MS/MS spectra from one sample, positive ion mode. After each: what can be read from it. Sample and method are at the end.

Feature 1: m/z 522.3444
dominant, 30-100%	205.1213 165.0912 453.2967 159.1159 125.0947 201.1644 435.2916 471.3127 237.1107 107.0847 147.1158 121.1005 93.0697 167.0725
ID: By mass alone: 93.0697 C7H9+. No formula scored well. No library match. Observed at 5.4 min.

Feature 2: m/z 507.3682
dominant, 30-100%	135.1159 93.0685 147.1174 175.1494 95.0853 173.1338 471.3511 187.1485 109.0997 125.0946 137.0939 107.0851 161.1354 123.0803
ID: Composition C30H51O6+; not identified further. Observed at 5.3 min.

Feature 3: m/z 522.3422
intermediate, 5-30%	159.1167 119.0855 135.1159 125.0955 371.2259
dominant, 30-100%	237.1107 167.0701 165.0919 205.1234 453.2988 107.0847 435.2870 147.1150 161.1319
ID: Ion formula probably C29H48NO7+. Estimated probability 0.60. Observed at 5.2 min.
Assigned peaks: 107.0847 = C8H11+ | 119.0855 = C9H11+ | 125.0955 = C8H13O+ | 165.0919 = C10H13O2+ | 167.0701 = C9H11O3+

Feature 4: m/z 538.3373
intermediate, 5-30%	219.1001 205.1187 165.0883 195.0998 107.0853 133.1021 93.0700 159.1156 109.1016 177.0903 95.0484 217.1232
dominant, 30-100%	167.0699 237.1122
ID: Ion formula probably C29H48NO8+. Estimated probability 0.60. Observed at 5.2 min.
Assigned peaks: 93.0700 = C7H9+ | 95.0484 = C6H7O+ | 107.0853 = C8H11+ | 109.1016 = C8H13+ | 167.0699 = C9H11O3+ | 177.0903 = C11H13O2+ | 217.1232 = C14H17O2+ | 237.1122 = C13H17O4+

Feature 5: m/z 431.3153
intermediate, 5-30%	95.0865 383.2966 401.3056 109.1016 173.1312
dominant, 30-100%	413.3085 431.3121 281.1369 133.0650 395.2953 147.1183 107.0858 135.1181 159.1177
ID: Mass differences fit CH2O to 401.3056, 2 H2O to 395.2953. By mass alone: 109.1016 C8H13+, 107.0858 C8H11+. No formula scored well. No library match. Observed at 5.4 min.

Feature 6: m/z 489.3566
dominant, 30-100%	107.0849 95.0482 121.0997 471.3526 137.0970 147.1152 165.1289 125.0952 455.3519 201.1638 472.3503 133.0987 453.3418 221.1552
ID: By mass alone: 107.0849 C8H11+. No formula scored well. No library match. Observed at 5.1 min.

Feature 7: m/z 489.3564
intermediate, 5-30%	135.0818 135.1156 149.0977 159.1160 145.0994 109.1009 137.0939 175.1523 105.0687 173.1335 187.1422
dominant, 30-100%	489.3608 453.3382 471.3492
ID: By mass alone: 109.1009 C8H13+. No formula scored well. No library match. Observed at 5.5 min.

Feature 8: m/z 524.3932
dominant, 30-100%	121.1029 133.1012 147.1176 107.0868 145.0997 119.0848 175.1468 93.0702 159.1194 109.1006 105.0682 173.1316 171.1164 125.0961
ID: Composition C30H54NO6+; not identified further. This scan alone may not settle the call. Observed at 5.7 min.

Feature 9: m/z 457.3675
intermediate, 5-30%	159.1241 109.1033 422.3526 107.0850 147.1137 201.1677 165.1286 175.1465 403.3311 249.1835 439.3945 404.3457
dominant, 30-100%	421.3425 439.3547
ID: By mass alone: 107.0850 C8H11+. No formula scored well. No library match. Observed at 5.0 min.

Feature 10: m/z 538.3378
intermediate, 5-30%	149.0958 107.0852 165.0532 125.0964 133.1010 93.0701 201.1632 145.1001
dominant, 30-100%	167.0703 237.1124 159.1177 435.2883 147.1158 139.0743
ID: Ion formula probably C29H48NO8+. Estimated probability 0.65. Observed at 5.5 min.
Assigned peaks: 93.0701 = C7H9+ | 107.0852 = C8H11+ | 125.0964 = C8H13O+ | 139.0743 = C8H11O2+ | 149.0958 = C10H13O+ | 167.0703 = C9H11O3+ | 201.1632 = C15H21+ | 237.1124 = C13H17O4+

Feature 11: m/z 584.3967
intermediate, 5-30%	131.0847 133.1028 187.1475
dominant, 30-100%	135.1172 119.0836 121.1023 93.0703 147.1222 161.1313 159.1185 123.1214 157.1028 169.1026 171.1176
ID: By mass alone: 93.0703 C7H9+. No formula scored well. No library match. Observed at 5.3 min.

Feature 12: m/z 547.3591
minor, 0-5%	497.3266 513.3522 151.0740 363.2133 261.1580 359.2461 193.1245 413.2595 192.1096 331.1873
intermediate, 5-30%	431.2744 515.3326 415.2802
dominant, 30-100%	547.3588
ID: Ion formula probably C30H52NaO7+. This ion alone may not settle the call. Observed at 5.1 min.

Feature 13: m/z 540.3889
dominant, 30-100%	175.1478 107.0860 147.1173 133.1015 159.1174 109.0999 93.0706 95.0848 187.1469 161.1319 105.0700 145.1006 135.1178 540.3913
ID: C30H54NO7+; most likely C30H50O7 as [M+NH4]+. No structure assigned. Estimated probability 0.89. Observed at 5.8 min.
Assigned peaks: 93.0706 = C7H9+ | 95.0848 = C7H11+ | 105.0700 = C8H9+ | 107.0860 = C8H11+ | 145.1006 = C11H13+ | 540.3913 = precursor

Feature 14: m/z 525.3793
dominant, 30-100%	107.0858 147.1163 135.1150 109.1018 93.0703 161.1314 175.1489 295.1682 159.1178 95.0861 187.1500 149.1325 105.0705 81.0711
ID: By mass alone: 109.1018 C8H13+, 107.0858 C8H11+, 105.0705 C8H9+, 95.0861 C7H11+, 93.0703 C7H9+. No formula scored well. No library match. Observed at 5.4 min.

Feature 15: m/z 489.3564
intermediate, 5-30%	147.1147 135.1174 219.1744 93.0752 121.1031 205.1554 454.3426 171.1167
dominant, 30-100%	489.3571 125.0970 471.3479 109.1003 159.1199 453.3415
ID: Composition C30H49O5+; not identified further. Observed at 5.3 min.

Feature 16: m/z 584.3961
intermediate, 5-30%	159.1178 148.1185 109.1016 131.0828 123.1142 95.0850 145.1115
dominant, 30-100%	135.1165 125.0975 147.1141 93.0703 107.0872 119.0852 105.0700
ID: By mass alone: 119.0852 C9H11+, 109.1016 C8H13+, 105.0700 C8H9+, 95.0850 C7H11+, 93.0703 C7H9+. No formula scored well. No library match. Observed at 5.0 min.

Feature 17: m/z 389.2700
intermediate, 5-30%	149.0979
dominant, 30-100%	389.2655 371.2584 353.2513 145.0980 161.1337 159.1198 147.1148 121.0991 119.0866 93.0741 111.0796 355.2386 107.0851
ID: Mass differences fit H2O to 371.2584. By mass alone: 107.0851 C8H11+. No formula scored well. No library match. Observed at 5.3 min.

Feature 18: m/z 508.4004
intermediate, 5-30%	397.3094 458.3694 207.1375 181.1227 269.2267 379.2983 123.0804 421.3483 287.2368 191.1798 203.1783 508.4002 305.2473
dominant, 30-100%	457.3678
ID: C30H54NO5+; most likely C30H50O5 as [M+NH4]+. No structure assigned. Observed at 5.7 min.

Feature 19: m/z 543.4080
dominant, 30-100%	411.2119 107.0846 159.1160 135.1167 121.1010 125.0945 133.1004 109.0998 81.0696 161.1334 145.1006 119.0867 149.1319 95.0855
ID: By mass alone: 145.1006 C11H13+, 95.0855 C7H11+, 81.0696 C6H9+. No formula scored well. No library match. Observed at 5.3 min.

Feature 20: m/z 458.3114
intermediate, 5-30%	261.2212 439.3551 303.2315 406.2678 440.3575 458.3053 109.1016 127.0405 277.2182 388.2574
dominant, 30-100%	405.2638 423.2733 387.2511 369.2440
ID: C24H44NO7+; most likely C24H40O7 as [M+NH4]+. No structure assigned. Estimated probability 0.80. Observed at 5.9 min.
Assigned peaks: 109.1016 = C8H13+ | 261.2212 = C18H29O+ | 369.2440 = C24H33O3+ (H11NO4 lost) | 405.2638 = C24H37O5+ (2 H2O + NH3 lost) | 423.2733 = C24H39O6+ (H2O + NH3 lost)

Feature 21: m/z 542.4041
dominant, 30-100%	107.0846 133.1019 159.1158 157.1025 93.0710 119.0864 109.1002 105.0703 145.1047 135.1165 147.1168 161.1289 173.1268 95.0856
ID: Ion formula probably C30H56NO7+. Estimated probability 0.81. Observed at 5.1 min.
Assigned peaks: 95.0856 = C7H11+ | 105.0703 = C8H9+ | 107.0846 = C8H11+ | 109.1002 = C8H13+ | 119.0864 = C9H11+

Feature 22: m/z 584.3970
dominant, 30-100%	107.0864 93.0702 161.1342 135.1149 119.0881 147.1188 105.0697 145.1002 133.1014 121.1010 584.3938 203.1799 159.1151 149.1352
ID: By mass alone: 105.0697 C8H9+, 93.0702 C7H9+. No formula scored well. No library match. Observed at 5.5 min.

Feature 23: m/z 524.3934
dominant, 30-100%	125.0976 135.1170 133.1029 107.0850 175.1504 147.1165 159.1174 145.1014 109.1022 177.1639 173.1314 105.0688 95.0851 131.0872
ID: By mass alone: 145.1014 C11H13+, 107.0850 C8H11+, 95.0851 C7H11+. No formula scored well. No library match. Observed at 5.9 min.

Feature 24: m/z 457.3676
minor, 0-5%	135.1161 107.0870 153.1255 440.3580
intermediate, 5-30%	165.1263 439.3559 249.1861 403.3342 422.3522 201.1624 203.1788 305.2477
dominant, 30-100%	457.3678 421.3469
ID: C30H49O3+; most likely C30H48O3 as [M+H]+. No structure assigned. Estimated probability 0.87. Observed at 5.5 min.
Assigned peaks: 305.2477 = C20H33O2+ | 403.3342 = C30H43+ (3 H2O lost) | 421.3469 = C30H45O+ (2 H2O lost) | 439.3559 = C30H47O2+ (H2O lost) | 457.3678 = precursor

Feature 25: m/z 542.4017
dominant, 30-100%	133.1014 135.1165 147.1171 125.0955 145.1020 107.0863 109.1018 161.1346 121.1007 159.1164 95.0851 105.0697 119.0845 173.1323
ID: Ion formula probably C30H56NO7+. This scan alone may not settle the call. Estimated probability 0.71. Observed at 5.2 min.
Assigned peaks: 95.0851 = C7H11+ | 105.0697 = C8H9+ | 107.0863 = C8H11+ | 109.1018 = C8H13+ | 119.0845 = C9H11+ | 125.0955 = C8H13O+ | 145.1020 = C11H13+ | 173.1323 = C13H17+

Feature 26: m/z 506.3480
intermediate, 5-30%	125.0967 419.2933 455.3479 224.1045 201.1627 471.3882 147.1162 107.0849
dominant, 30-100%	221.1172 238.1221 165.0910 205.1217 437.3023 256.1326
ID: Ion formula probably C29H48NO6+. Estimated probability 0.81. Observed at 5.9 min.
Assigned peaks: 107.0849 = C8H11+ | 125.0967 = C8H13O+ | 165.0910 = C10H13O2+ | 201.1627 = C15H21+ | 205.1217 = C13H17O2+ | 221.1172 = C13H17O3+ | 224.1045 = C12H16O4+• | 238.1221 = C16H16NO+ | 256.1326 = C16H18NO2+

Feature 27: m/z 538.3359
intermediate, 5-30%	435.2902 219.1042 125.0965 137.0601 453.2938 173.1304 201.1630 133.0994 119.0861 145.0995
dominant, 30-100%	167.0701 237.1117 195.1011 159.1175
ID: Ion formula probably C29H48NO8+. Estimated probability 0.65. Observed at 5.3 min.
Assigned peaks: 119.0861 = C9H11+ | 125.0965 = C8H13O+ | 137.0601 = C8H9O2+ | 167.0701 = C9H11O3+ | 195.1011 = C11H15O3+ | 201.1630 = C15H21+ | 219.1042 = C16H13N+• | 237.1117 = C13H17O4+

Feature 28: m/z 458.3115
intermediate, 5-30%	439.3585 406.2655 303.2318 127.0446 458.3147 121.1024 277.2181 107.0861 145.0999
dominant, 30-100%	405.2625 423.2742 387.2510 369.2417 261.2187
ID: Mass differences fit H2O + NH3 to 423.2742. By mass alone: 107.0861 C8H11+. No formula scored well. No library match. Observed at 5.8 min.

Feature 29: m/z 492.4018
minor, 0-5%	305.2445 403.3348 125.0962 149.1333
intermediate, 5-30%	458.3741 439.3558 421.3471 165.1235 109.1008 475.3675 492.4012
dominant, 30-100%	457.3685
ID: C30H54NO4+; most likely C30H50O4 as [M+NH4]+. No structure assigned. Estimated probability 0.85. Observed at 5.9 min.
Possible structures for C30H50O4 [M+NH4]+ (probability): eichlerianic acid, C=C(C)C1CCC2(C)C(CCC3C(C4(C)CCC(C(C)(C)O)O4)CCC32C)C1(C)CCC(=O)O (5%) | Bryodulcosigenin, CC(CCC(O)C(C)(C)O)C1CCC2(C)C3CC=C4C(CCC(O)C4(C)C)C3(C)C(=O)CC12C (4%) | Soyasapogenol A, CC1(C)CC2C3=CCC4C5(C)CCC(O)C(C)(CO)C5CCC4(C)C3(C)CCC2(C)C(O)C1O (4%) | other (87%)
Assigned peaks: 109.1008 = C8H13+ | 125.0962 = C8H13O+ | 403.3348 = C30H43+ (H11NO4 lost) | 421.3471 = C30H45O+ (H9NO3 lost) | 439.3558 = C30H47O2+ (2 H2O + NH3 lost) | 457.3685 = C30H49O3+ (H2O + NH3 lost) | 492.4012 = precursor

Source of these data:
Source given for the study: eudicotyledons
Acquired on: Maxis II q-TOF
Preparation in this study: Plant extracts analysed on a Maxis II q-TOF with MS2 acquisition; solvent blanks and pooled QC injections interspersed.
Study: Various plant parts
Repository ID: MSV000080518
